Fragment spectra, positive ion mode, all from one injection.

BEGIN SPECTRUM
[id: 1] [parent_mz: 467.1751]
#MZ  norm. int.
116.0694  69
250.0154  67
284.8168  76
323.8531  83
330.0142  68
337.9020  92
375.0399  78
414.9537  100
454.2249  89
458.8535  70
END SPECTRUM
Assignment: Fragments with one fitting formula: 116.0694 C5H10NO2+. No confident formula. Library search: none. Observed at 126 s.

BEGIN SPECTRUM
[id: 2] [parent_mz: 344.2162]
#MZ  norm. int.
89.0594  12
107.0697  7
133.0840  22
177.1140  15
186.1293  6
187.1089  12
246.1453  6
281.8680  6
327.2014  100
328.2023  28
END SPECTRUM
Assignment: Fragments with one fitting formula: 107.0697 C4H11O3+, 89.0594 C4H9O2+. No confident formula. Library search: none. Observed at 138 s.

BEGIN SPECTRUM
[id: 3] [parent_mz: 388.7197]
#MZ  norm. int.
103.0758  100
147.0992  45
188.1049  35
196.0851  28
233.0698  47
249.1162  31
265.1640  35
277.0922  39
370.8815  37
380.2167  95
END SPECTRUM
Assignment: No confident formula. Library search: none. Observed at 202 s.

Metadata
Sample origin: Homo sapiens
Mass spectrometer: maXis
Method: C18 reverse phase, ESI positive, maXis
Material: facial skin swab
Extract: ethanol-water 1:1
Clinical group: healthy
Dataset: Shiseido skin samples
